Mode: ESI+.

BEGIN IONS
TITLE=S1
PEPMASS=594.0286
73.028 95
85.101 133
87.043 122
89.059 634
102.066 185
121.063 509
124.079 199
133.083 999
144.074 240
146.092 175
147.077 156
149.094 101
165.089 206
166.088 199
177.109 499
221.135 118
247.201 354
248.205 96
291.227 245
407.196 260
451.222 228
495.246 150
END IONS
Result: By mass alone: 89.059 C4H9O2+, 87.043 C4H7O2+, 85.101 C6H13+, 73.028 C3H5O2+. Often a marker: 89.059 (polyethylene glycol unit); isomers are possible. Retention 414 s.

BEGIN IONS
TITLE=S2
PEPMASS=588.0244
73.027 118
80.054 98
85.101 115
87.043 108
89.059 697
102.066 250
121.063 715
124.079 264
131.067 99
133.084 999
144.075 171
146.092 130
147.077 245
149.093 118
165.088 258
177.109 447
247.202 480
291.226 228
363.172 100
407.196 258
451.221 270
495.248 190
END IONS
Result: By mass alone: 89.059 C4H9O2+, 87.043 C4H7O2+, 85.101 C6H13+, 73.027 C3H5O2+. Often a marker: 89.059 (polyethylene glycol unit); isomers are possible. Retention 414 s.

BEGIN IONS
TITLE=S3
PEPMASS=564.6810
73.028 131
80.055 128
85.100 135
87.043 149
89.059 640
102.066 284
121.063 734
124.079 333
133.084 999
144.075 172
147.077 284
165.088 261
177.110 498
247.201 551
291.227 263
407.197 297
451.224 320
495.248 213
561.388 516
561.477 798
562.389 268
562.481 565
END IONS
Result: By mass alone: 89.059 C4H9O2+, 87.043 C4H7O2+, 85.100 C6H13+, 73.028 C3H5O2+. Often a marker: 89.059 (polyethylene glycol unit); isomers are possible. Retention 415 s.

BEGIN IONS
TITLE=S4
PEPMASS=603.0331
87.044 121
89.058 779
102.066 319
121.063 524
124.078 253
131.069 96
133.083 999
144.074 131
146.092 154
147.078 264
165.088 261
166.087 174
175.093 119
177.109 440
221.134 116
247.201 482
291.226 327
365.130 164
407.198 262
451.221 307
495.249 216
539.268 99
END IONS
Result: By mass alone: 89.058 C4H9O2+, 87.044 C4H7O2+. Often a marker: 89.058 (polyethylene glycol unit); isomers are possible. Retention 415 s.

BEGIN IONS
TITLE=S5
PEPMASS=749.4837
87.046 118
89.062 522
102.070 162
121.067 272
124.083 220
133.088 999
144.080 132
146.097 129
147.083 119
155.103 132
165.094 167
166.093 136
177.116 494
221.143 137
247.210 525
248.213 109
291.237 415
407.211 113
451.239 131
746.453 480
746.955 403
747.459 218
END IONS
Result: By mass alone: 89.062 C4H9O2+, 87.046 C4H7O2+. Often a marker: 89.062 (polyethylene glycol unit); isomers are possible. Retention 415 s.

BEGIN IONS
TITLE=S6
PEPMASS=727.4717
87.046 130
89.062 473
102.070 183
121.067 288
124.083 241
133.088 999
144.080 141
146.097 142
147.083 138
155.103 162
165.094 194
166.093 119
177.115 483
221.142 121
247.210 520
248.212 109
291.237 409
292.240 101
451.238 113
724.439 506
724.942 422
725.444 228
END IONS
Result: By mass alone: 89.062 C4H9O2+, 87.046 C4H7O2+. Often a marker: 89.062 (polyethylene glycol unit); isomers are possible. Retention 416 s.

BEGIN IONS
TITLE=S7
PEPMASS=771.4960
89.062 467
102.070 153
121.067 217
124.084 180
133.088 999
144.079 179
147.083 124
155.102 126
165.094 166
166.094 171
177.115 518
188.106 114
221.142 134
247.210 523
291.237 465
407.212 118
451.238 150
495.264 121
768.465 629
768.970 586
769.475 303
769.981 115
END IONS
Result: By mass alone: 89.062 C4H9O2+. Often a marker: 89.062 (polyethylene glycol unit); isomers are possible. Retention 416 s.

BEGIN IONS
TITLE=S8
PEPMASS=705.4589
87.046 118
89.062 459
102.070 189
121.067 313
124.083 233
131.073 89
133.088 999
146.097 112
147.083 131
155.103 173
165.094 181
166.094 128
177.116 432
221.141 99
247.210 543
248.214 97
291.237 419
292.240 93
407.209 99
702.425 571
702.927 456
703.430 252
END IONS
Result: By mass alone: 89.062 C4H9O2+, 87.046 C4H7O2+. Often a marker: 89.062 (polyethylene glycol unit); isomers are possible. Retention 416 s.

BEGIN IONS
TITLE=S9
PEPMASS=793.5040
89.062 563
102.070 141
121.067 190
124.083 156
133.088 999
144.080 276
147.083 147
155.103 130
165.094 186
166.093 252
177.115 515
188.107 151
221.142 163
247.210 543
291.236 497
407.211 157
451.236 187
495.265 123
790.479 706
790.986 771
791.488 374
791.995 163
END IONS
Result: By mass alone: 89.062 C4H9O2+. Often a marker: 89.062 (polyethylene glycol unit); isomers are possible. Retention 416 s.

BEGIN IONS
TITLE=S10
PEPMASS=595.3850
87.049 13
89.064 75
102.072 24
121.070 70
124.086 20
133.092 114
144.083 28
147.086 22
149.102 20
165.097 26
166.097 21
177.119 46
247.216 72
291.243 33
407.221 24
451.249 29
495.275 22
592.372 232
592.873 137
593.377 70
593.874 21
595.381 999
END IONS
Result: Best ion formula, uncertain: C31H56NaO9+. This scan alone may not settle the call. Retention 422 s.

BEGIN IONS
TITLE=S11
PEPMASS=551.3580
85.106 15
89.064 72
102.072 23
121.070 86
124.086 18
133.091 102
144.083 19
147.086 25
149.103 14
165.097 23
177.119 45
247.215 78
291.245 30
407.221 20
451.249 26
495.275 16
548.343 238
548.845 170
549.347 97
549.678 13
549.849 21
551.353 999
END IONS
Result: Best ion formula, uncertain: C29H52NaO8+. This ion alone may not settle the call. Retention 422 s.

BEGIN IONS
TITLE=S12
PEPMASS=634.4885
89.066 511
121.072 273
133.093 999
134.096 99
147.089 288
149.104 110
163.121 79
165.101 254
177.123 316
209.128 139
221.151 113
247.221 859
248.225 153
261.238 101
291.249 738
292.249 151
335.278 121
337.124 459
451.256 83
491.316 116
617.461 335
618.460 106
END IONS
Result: Mass differences fit NH3 to 617.461. Retention 429 s.

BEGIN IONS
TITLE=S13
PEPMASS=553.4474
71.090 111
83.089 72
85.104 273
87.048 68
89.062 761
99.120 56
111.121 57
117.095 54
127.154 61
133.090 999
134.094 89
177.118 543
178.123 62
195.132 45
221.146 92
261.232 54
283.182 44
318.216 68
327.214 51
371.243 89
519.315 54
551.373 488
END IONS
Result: Best ion formula, uncertain: C28H61N2O8+. This ion alone may not settle the call. Much of the strong signal is not assigned to this ion. Retention 439 s.

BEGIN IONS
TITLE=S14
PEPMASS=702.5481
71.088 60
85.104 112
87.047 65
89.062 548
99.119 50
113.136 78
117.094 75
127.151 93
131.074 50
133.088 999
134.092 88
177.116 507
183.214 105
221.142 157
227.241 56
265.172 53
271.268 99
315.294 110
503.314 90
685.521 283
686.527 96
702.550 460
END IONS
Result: Mass differences fit NH3 to 685.521. By mass alone: 99.119 C7H15+, 89.062 C4H9O2+. Often a marker: 89.062 (polyethylene glycol unit); isomers are possible. Retention 440 s.

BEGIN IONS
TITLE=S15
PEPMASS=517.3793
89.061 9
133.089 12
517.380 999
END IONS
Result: Best ion formula, uncertain: C28H53O8+. Possibly formed in the source. Retention 442 s.

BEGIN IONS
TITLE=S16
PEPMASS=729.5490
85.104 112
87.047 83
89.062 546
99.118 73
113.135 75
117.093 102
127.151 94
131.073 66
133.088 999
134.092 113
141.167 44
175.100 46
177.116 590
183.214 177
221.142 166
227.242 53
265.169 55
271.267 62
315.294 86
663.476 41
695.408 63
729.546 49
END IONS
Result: By mass alone: 117.093 C6H13O2+, 99.118 C7H15+, 89.062 C4H9O2+. Often a marker: 89.062 (polyethylene glycol unit); isomers are possible. Retention 445 s.

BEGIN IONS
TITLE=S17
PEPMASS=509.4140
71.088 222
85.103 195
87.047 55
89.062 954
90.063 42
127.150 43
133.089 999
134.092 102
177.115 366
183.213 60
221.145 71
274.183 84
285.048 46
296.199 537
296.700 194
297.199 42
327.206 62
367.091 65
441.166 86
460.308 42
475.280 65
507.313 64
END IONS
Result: By mass alone: 89.062 C4H9O2+, 85.103 C6H13+. Often a marker: 89.062 (polyethylene glycol unit); isomers are possible. Retention 452 s.

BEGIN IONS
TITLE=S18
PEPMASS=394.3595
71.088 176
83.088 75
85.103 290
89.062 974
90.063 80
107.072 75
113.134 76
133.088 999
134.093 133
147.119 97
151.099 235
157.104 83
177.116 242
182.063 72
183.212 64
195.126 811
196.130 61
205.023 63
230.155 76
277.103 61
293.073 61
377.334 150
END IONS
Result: Mass differences fit NH3 to 377.334. By mass alone: 113.134 C8H17+, 85.103 C6H13+. Retention 453 s.

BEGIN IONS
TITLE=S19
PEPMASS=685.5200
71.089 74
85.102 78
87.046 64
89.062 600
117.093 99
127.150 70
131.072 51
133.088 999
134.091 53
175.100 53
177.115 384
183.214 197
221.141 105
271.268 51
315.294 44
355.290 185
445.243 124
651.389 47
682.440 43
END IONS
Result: By mass alone: 127.150 C9H19+, 117.093 C6H13O2+, 89.062 C4H9O2+, 87.046 C4H7O2+, 85.102 C6H13+. Often a marker: 89.062 (polyethylene glycol unit); isomers are possible. Retention 453 s.

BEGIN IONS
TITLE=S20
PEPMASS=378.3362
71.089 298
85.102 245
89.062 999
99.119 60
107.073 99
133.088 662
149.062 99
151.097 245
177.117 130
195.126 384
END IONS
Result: By mass alone: 99.119 C7H15+, 89.062 C4H9O2+, 85.102 C6H13+. Often a marker: 89.062 (polyethylene glycol unit); isomers are possible. Retention 454 s.

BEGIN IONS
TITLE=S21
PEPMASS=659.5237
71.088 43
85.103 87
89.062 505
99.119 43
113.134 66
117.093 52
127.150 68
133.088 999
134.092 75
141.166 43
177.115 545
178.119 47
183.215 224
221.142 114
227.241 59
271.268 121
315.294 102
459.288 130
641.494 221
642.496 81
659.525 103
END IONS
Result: By mass alone: 113.134 C8H17+, 89.062 C4H9O2+, 85.103 C6H13+. Often a marker: 89.062 (polyethylene glycol unit); isomers are possible. Retention 454 s.

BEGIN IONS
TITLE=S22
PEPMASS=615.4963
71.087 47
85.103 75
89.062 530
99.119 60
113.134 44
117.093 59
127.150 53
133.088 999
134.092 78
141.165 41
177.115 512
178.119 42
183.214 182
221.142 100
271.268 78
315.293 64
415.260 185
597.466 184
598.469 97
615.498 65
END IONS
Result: Best ion formula, uncertain: C37H68NaO5+. This spectrum alone may not be enough to confirm it. Much of the strong signal is not assigned to this ion. Retention 456 s.

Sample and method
Source: Homo sapiens
Acquired on: maXis
Preparation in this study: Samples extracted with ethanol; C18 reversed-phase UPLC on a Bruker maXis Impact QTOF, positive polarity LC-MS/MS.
Method: C18 RP-UPLC maXis Impact positive mode
Clinical group: healthy late preterm infant
Material: oral cavity swab
